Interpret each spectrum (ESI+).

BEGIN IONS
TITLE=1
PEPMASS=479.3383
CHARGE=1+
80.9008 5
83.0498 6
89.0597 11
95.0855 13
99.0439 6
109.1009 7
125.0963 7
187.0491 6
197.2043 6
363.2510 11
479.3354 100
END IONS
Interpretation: Ion formula probably C28H47O6+. A better scan would help confirm this. (p = 0.52). Retention time: 6.8 min.
Peaks: 83.0498 = C5H7O+; 95.0855 = C7H11+; 99.0439 = C5H7O2+; 109.1009 = C8H13+; 125.0963 = C8H13O+; 479.3354 = precursor

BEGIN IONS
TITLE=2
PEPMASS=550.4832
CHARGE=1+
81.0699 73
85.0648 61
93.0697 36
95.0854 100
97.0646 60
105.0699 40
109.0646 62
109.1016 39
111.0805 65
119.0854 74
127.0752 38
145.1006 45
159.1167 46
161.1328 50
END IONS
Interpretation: Formula candidates: C34H64NO4+ (88% of fragment height). Assuming C34H64NO4+: assigned ions: 161.1328 C12H17+, 159.1167 C12H15+, 145.1006 C11H13+, 127.0752 C7H11O2+, 119.0854 C9H11+, 111.0805 C7H11O+, 109.1016 C8H13+, 109.0646 C7H9O+, 105.0699 C8H9+, 97.0646 C6H9O+, 95.0854 C7H11+, 93.0697 C7H9+, 85.0648 C5H9O+, 81.0699 C6H9+. Retention time: 9.3 min.

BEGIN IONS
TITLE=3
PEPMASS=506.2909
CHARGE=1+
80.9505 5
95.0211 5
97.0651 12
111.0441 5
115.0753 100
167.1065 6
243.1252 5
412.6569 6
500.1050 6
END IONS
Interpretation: By mass alone: 115.0753 C6H11O2+, 111.0441 C6H7O2+, 97.0651 C6H9O+. Formula candidates: C31H40NO5+ (76% of fragment height). Retention time: 4.9 min.

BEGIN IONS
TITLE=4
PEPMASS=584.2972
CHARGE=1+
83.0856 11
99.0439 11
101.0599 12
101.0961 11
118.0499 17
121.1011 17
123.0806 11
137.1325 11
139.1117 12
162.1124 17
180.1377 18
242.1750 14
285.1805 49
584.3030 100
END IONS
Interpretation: By mass alone: 162.1124 C7H16NO3+, 139.1117 C9H15O+, 137.1325 C10H17+, 123.0806 C8H11O+, 121.1011 C9H13+, 118.0499 C4H8NO3+, 101.0961 C6H13O+, 101.0599 C5H9O2+, 99.0439 C5H7O2+, 83.0856 C6H11+. Retention time: 5.0 min.

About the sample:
Organism listed for the study: Homo sapiens
Acquired on: Q Exactive
Extract: ethanol
Material: surface swab
Setting: house
Title: Homechem LCMS data
Tags: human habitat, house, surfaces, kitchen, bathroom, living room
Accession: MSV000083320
